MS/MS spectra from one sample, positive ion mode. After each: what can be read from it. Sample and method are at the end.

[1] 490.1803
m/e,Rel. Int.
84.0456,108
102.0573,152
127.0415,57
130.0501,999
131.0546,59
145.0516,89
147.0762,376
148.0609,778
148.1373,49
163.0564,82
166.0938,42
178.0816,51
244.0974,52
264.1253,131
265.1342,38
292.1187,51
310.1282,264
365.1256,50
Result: Likely magnesium adduct ion: MgC17H30N4O11+. Estimated probability 0.56. Observed at 0.5 min.

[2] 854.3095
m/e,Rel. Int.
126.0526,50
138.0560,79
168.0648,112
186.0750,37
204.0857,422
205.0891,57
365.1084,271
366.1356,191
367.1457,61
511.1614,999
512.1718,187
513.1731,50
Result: Ion formula C32H56NO25+; adduct and structure open. A better scan would help confirm this. Observed at 0.6 min.

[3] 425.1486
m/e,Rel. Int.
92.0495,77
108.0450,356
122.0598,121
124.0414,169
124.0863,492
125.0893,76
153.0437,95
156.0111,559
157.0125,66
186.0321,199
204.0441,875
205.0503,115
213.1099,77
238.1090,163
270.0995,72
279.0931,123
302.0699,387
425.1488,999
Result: C18H25N4O6S+; most likely C18H24N4O6S as [M+H]+. No structure assigned. Estimated probability 0.71. Observed at 2.6 min.
Fragment ions: 425.1488 = C18H25N4O6S+ (precursor); 302.0699 = C12H16NO6S+; 279.0931 = C14H17NO3S+•; 186.0321 = C11H6O3+•; 156.0111 = C6H6NO2S+; 124.0863 = C6H10N3+; 122.0598 = C7H8NO+; 108.0450 = C6H6NO+; 92.0495 = C6H6N+
Structure candidates for C18H24N4O6S [M+H]+, most likely first: Cc1cc(C)nc(NS(=O)(=O)c2ccc(NC3OC(C)C(O)C(O)C3O)cc2)n1 (in silico), p=0.15; none of these, p=0.85

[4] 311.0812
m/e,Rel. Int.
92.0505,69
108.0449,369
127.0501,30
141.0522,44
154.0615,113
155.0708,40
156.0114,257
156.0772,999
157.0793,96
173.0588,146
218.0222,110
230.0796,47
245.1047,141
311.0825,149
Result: Likely Sulfadimethoxine, COc1cc(NS(=O)(=O)c2ccc(N)cc2)nc(OC)n1 (C12H14N4O4S, [M+H]+). Class: Benzene and substituted derivatives. Estimated probability 0.78. Observed at 3.9 min.
Fragment ions: 311.0825 = C12H15N4O4S+ (precursor); 218.0222 = C6H8N3O4S+ (C6H7N lost); 156.0772 = C6H10N3O2+; 156.0114 = C6H6NO2S+; 154.0615 = C6H8N3O2+; 108.0449 = C6H6NO+
Structure candidates for C12H14N4O4S [M+H]+, most likely first: Sulfadimethoxine, COc1cc(NS(=O)(=O)c2ccc(N)cc2)nc(OC)n1, p=0.78; sulphamoprine, COc1cc(OC)nc(NS(=O)(=O)c2ccc(N)cc2)n1, p=0.09; Sulfadoxine, COc1ncnc(NS(=O)(=O)c2ccc(N)cc2)c1OC, p=0.05; none of these, p=0.08

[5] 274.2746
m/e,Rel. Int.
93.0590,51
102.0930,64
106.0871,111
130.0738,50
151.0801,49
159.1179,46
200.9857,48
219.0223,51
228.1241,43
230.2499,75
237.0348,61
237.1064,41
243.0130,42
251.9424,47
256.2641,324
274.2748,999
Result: Ion formula C16H36NO2+; adduct and structure open. Observed at 5.3 min.

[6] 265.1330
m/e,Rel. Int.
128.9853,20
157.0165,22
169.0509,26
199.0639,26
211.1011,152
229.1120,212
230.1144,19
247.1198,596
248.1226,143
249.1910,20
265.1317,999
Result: Losses from the precursor: 2 H2O to 229.1120, 3 H2O to 211.1011. Observed at 6.1 min.

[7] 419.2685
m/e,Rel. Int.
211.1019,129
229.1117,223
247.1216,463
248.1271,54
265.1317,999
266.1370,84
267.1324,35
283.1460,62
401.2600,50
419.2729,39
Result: Candidate ion formulas, none certain: C19H39N4O4S+ (score 0.18, explains 65%). Observed at 6.1 min.

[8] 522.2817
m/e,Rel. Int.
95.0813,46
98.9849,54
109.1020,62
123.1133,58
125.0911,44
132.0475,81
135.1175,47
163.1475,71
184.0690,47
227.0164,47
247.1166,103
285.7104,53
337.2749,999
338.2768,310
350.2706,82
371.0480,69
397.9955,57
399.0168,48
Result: Best ion formula, uncertain: C24H45NO9P+. Class: Glycerophospholipids. Estimated probability 0.80. Observed at 6.1 min.
Fragment ions: 350.2706 = C21H36NO3+; 337.2749 = C21H37O3+; 247.1166 = C11H19O6+; 163.1475 = C12H19+; 135.1175 = C10H15+; 109.1020 = C8H13+; 98.9849 = H4O4P+

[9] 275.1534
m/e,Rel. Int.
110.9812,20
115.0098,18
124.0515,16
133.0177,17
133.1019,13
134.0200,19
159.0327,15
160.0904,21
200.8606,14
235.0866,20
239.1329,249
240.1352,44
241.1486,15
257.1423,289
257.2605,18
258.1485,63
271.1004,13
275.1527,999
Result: Losses from the precursor: H2O to 257.1423, 2 H2O to 239.1329. Observed at 6.9 min.

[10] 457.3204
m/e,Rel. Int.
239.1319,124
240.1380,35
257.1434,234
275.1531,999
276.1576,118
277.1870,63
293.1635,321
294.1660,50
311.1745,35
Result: Candidate ion formulas, none certain: C23H45N4O3S+ (score 0.14, explains 79%). Observed at 7.0 min.

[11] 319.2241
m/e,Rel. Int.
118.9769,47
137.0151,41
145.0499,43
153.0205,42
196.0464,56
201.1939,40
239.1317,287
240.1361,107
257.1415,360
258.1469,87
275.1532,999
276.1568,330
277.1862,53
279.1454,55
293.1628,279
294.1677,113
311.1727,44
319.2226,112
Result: Ion formula C18H32NaO3+; adduct and structure open. Another ion of the same compound would help confirm this. Much of the strong signal is not assigned to this ion. Observed at 7.0 min.

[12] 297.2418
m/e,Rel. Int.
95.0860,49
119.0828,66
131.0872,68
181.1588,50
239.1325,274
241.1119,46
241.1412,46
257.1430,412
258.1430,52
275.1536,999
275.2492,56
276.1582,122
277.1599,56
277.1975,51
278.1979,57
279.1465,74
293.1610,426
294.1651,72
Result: Ion formula C18H33O3+; adduct and structure open. A better scan would help confirm this. Much of the strong signal is not assigned to this ion. Observed at 7.0 min.

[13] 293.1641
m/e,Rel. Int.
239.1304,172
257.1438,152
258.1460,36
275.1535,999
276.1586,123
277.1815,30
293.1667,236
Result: Candidate ion formulas, none certain: C19H21N2O+ (score 0.94, explains 38%). If right, neutral C19H20N2O, [M+H]+. Losses from the precursor: H2O to 275.1535. Observed at 7.1 min.

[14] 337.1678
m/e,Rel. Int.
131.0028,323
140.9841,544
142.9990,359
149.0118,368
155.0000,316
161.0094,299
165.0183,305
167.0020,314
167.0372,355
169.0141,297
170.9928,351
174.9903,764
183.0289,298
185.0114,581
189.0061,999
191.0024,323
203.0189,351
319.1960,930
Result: Likely metal adduct ion. Estimated probability 0.71. Observed at 8.1 min.

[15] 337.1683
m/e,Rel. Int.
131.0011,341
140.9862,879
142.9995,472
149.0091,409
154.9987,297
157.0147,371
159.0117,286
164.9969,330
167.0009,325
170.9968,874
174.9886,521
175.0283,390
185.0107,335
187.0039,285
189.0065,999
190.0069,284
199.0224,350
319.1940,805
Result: Likely metal adduct ion. Estimated probability 0.71. Observed at 8.2 min.

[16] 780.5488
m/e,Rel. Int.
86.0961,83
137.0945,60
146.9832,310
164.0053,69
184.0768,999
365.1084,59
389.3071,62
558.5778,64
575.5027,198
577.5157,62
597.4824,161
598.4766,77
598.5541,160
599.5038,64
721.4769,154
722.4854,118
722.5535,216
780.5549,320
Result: Ion formula C42H80NNaO8P+; adduct and structure open. A better scan would help confirm this. Observed at 8.5 min.

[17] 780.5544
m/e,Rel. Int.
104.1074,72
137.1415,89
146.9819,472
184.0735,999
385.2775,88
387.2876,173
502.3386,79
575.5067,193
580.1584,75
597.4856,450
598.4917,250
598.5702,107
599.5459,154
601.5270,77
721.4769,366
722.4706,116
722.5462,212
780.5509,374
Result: C44H79NO8P+; most likely C44H78NO8P as [M+H]+. No structure assigned. Class: Glycerophospholipids. Estimated probability 0.84. Observed at 8.5 min.
Fragment ions: 780.5509 = C44H79NO8P+ (precursor); 722.5462 = C42H77NO6P+ (C2H2O2 lost); 721.4769 = C41H70O8P+ (C3H9N lost); 387.2876 = C25H39O3+; 184.0735 = C5H15NO4P+; 104.1074 = C5H14NO+

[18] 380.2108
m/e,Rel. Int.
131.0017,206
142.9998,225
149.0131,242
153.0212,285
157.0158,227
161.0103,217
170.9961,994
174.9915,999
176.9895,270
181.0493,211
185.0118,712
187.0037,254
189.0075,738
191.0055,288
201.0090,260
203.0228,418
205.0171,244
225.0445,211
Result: Likely metal adduct ion. Estimated probability 0.60. Observed at 8.5 min.

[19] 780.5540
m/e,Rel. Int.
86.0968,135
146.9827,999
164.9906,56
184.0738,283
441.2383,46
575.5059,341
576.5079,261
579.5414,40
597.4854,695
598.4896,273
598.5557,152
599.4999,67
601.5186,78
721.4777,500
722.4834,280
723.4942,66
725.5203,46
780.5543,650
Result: A weak lead: PC 34:2, C42H80NO8P, [M+Na]+. Estimated probability 0.60. Observed at 8.6 min.
Fragment ions: 780.5543 = C42H80NNaO8P+ (precursor); 723.4942 = C39H73NaO8P+ (C3H7N lost); 722.4834 = C39H72NaO8P+•; 721.4777 = C39H71NaO8P+ (C3H9N lost); 599.4999 = C37H68NaO4+; 146.9827 = C2H5NaO4P+; 86.0968 = C5H12N+

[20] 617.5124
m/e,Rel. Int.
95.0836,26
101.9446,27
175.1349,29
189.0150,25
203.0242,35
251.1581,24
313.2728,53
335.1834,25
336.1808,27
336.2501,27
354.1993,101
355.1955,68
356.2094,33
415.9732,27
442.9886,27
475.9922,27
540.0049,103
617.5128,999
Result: Ion formula C37H70NaO5+; adduct and structure open. A better scan would help confirm this. Observed at 8.6 min.

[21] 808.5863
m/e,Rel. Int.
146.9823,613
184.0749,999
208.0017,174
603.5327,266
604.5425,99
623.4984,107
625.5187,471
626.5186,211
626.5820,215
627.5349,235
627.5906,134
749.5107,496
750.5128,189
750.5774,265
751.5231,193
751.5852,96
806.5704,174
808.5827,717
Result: Best ion formula, uncertain: C44H84NNaO8P+. Class: Glycerophospholipids. A better scan would help confirm this. Estimated probability 0.81. Observed at 8.6 min.
Fragment ions: 808.5827 = C44H84NNaO8P+ (precursor); 751.5231 = C41H77NaO8P+ (C3H7N lost); 749.5107 = C41H75NaO8P+ (C3H9N lost); 627.5906 = C39H79O5+; 184.0749 = C12H10NO+; 146.9823 = C2H5NaO4P+

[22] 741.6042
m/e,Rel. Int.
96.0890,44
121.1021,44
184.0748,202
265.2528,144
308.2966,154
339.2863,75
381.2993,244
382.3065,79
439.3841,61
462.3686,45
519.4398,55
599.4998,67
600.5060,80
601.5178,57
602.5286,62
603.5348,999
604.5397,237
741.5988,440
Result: Best ion formula, uncertain: C47H81O6+. Estimated probability 0.59. Observed at 8.7 min.
Fragment ions: 741.5988 = C47H81O6+ (precursor); 603.5348 = C39H71O4+; 601.5178 = C39H69O4+; 519.4398 = C33H59O4+; 381.2993 = C23H41O4+; 265.2528 = C18H33O+; 121.1021 = C9H13+

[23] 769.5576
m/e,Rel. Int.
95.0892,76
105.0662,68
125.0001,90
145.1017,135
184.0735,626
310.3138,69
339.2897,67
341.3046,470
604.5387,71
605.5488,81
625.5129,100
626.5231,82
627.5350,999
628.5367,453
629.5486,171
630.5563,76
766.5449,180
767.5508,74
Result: Ion formula C43H79NO8P+; adduct and structure open. What was isolated is the M+1 isotope of that ion. Estimated probability 0.91. Observed at 8.7 min.

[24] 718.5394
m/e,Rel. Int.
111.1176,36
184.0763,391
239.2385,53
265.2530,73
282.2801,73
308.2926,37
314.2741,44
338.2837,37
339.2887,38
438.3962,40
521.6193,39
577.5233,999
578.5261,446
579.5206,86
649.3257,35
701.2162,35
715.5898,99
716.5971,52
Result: Ion formula C39H77NO8P+; adduct and structure open. Observed at 8.8 min.

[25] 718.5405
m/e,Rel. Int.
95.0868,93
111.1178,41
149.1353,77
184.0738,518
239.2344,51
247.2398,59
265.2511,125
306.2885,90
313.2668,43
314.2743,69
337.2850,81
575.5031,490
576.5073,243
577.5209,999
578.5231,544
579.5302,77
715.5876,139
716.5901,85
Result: Best ion formula, uncertain: C39H77NO8P+. Class: Glycerophospholipids. A better scan would help confirm this. Estimated probability 0.89. Observed at 9.1 min.
Fragment ions: 577.5209 = C37H69O4+; 575.5031 = C37H67O4+; 337.2850 = C18H42O3P+; 265.2511 = C18H33O+; 184.0738 = C5H15NO4P+; 111.1178 = C8H15+

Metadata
Organism or sample type: Homo sapiens
Acquired on: maXis
Study design: Untargeted LC-MS/MS metabolomics of human breast milk samples from healthy donors, extracted with methanol-water and run in plates alongside solvent blanks. The deposit is a sample collection without an intervention or group comparison.
Extract: methanol-water (4:1)
Material: breast milk
Method: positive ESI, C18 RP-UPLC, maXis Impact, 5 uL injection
Clinical group: healthy
